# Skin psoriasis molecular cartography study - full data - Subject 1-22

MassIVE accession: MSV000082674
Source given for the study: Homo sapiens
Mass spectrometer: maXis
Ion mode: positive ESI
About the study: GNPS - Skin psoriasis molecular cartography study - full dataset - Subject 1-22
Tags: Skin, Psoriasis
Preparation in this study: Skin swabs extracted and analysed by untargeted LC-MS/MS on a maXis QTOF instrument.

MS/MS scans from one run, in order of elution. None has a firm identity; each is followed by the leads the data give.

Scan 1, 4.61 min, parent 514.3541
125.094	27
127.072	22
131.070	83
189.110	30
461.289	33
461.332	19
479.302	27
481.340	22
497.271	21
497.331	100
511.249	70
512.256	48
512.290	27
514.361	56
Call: No formula scored well. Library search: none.

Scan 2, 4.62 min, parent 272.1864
109.100	5	C8H13+ (loss of C6H13NO4)
149.131	4	C11H17+ (loss of C3H9NO4)
191.139	4
195.138	48	C12H19O2+ (loss of C2H7NO2)
196.141	4
199.092	4
209.118	6	C12H17O3+ (loss of C2H9NO)
211.131	3
227.126	6
237.192	5
255.159	100	C14H23O4+ (loss of NH3)
255.209	5
256.161	12
272.185	5	C14H26NO4+ (precursor)
Call: Tentative composition C14H26NO4+. A better scan would help confirm this.

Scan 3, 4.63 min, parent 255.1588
93.070	6	C7H9+ (loss of C7H14O4)
111.042	4
111.079	4
151.110	4
151.151	6
167.141	5
191.142	5	C13H19O+ (loss of CH2O2 + H2O)
195.138	100	C12H19O2+ (loss of C2H4O2)
196.141	10
209.160	4
219.137	4	C14H19O2+ (loss of 2 H2O)
237.111	5
237.144	4
255.160	57	C14H23O4+ (precursor)
Call: Ion C14H23O4+, likely [M+H]+ of C14H22O4; structure open.

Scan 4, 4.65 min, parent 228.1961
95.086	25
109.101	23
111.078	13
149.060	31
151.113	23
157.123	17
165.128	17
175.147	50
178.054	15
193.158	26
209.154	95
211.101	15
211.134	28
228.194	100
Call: Tentative composition C13H26NO2+.

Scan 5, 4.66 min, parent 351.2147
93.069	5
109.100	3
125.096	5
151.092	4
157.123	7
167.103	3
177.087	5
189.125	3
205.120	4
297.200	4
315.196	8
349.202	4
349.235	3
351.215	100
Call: Tentative composition C20H31O5+. A better scan would help confirm this.

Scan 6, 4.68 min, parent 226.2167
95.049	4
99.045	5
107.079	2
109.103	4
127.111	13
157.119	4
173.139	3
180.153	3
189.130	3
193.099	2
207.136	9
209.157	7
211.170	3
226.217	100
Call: Tentative composition C14H28NO+.

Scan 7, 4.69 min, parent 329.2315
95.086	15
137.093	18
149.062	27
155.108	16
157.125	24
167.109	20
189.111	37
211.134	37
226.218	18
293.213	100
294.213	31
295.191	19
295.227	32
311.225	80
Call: Composition C18H33O5+; not identified further.

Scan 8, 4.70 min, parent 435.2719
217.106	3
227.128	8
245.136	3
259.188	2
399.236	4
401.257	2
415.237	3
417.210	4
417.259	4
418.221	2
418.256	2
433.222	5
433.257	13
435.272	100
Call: Tentative composition C23H40NaO6+. This ion alone may not settle the call.
